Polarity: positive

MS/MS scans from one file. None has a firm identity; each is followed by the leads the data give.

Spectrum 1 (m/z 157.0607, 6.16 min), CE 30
**very strong [over 50%]** 111.0553 [C5H7N2O+ (loss of CH2O2)], 157.0609 [C6H9N2O3+ precursor]
**medium [5 to 20%]** 83.0605 [C4H7N2+ from *Cc1c[nH]cn1]
**weak [up to 5%]** 82.0526
Interpretation: [M+H]+ of C6H8N2O3, probably O=C(O)C(O)Cc1c[nH]cn1. Estimated probability 0.76.
Ranked candidates for C6H8N2O3 [M+H]+: O=C(O)C(O)Cc1c[nH]cn1: 76% | not listed: 24%

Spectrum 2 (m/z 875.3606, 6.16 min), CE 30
**very strong [over 50%]** 126.0549 [C6H8NO2+], 204.0865 [C8H14NO5+], 422.2131 [C17H32N3O9+]
**strong [20 to 50%]** 138.0549 [C7H8NO2+], 144.0655 [C6H10NO3+], 186.0760 [C8H12NO4+], 219.1338 [C9H19N2O4+], 657.2346 [C25H41N2O18+], 875.3604 [C34H59N4O22+ precursor]
**medium [5 to 20%]** 584.2659 [C23H42N3O14+]
Interpretation: Best ion formula, uncertain: C34H59N4O22+. Estimated probability 0.58.

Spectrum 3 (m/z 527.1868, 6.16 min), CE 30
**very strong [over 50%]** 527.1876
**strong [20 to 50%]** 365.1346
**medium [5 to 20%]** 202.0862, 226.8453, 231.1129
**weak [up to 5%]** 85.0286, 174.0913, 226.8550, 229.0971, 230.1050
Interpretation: Mass differences fit C6H10O5 to 365.1346. Formula candidates: C23H31N2O12+ (83% of fragment height). Assuming C23H31N2O12+: assigned ions: 365.1346 C17H21N2O7+, 231.1129 C13H15N2O2+, 229.0971 C13H13N2O2+, 202.0862 C12H12NO2+, 174.0913 C11H12NO+, 85.0286 C4H5O2+. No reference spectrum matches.
